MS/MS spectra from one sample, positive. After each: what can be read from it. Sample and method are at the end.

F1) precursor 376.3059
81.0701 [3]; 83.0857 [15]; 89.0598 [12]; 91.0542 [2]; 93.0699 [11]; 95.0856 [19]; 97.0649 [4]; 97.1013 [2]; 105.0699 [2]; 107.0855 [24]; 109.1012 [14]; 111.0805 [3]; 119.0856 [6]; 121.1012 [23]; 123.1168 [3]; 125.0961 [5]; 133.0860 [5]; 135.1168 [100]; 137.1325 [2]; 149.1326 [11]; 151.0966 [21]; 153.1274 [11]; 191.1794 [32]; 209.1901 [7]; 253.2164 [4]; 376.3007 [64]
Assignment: Candidate ion formulas, none certain: C20H42NO5+ 0.80. Under C20H42NO5+: main product ions: 191.1794 C14H23+, 153.1274 C10H17O+, 151.0966 C6H15O4+, 149.1326 C11H17+, 135.1168 C10H15+, 125.0961 C8H13O+, 121.1012 C9H13+, 119.0856 C9H11+, 109.1012 C8H13+, 107.0855 C8H11+, 97.0649 C6H9O+, 95.0856 C7H11+, 93.0699 C7H9+, 83.0857 C6H11+. Retention time: 9.9 min.

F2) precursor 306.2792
81.0700 [2] (C6H9+); 83.0493 [1] (C5H7O+); 83.0858 [1] (C6H11+); 85.1013 [21] (C6H13+); 91.0541 [1] (C7H7+); 93.0700 [1] (C7H9+); 95.0855 [4] (C7H11+); 101.0596 [1]; 107.0855 [1] (C8H11+); 109.1011 [2] (C8H13+); 113.0597 [13]; 119.0856 [1] (C9H11+); 121.1011 [2] (C9H13+); 123.0804 [1] (C8H11O+); 127.1481 [1] (C9H19+); 129.0910 [2]; 131.0703 [1]; 135.0804 [6] (C9H11O+); 139.1116 [1] (C9H15O+); 151.0753 [2]; 153.0910 [1]; 155.1065 [1]; 163.1119 [2] (C11H15O+); 169.1224 [3]; 177.1273 [2] (C12H17O+); 180.1383 [14] (C11H18NO+); 183.1382 [2]; 183.1743 [2] (C12H23O+); 197.1169 [1]; 229.1437 [3]; 247.2067 [1] (C17H27O+ loss of C3H9N); 257.1386 [2]; 261.2214 [6] (C18H29O+ loss of C2H7N); 289.1795 [1]; 289.2024 [1]; 306.2788 [100] (C20H36NO+ (precursor))
Assignment: Likely formula C20H35NO ([M+H]+, ion C20H36NO+). A better scan would help confirm this. (p = 0.79). Retention time: 9.2 min.
Ranked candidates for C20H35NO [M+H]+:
2-tert-butyl-6-[(dibutylamino)methyl]-4-methylphenol, CCCCN(CCCC)Cc1cc(C)cc(C(C)(C)C)c1O, p=0.34
other, p=0.66

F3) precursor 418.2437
81.0701 [26] (C6H9+); 83.0493 [18] (C5H7O+); 85.0650 [19] (C5H9O+); 91.0544 [18] (C7H7+); 93.0699 [27] (C7H9+); 95.0492 [24] (C6H7O+); 95.0856 [23] (C7H11+); 97.0648 [20] (C6H9O+); 99.0441 [31] (C5H7O2+); 101.0599 [34] (C5H9O2+); 105.0700 [20] (C8H9+); 107.0856 [31] (C8H11+); 109.0649 [29] (C7H9O+); 109.1014 [20] (C8H13+); 111.0441 [53] (C6H7O2+); 119.0857 [23] (C9H11+); 121.1015 [22] (C9H13+); 123.0802 [21] (C8H11O+); 129.0546 [71] (C6H9O3+); 133.1012 [26] (C10H13+); 135.0804 [19] (C9H11O+); 137.0960 [18] (C9H13O+); 147.0652 [41] (C6H11O4+); 149.0961 [21] (C10H13O+); 151.0754 [18] (C9H11O2+); 161.0959 [19] (C11H13O+); 165.0909 [20] (C10H13O2+); 177.0910 [18] (C11H13O2+); 183.1018 [35] (C10H15O3+); 189.0913 [18] (C12H13O2+); 201.1118 [100] (C10H17O4+); 231.1375 [18]; 259.1332 [23]; 291.1596 [23] (C17H23O4+); 337.1660 [20]; 401.2246 [28]
Assignment: Best ion formula, uncertain: C20H36NO8+. (p = 0.73). Retention time: 9.2 min.

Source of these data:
Source given for the study: environmental samples
Instrument: Q Exactive
Study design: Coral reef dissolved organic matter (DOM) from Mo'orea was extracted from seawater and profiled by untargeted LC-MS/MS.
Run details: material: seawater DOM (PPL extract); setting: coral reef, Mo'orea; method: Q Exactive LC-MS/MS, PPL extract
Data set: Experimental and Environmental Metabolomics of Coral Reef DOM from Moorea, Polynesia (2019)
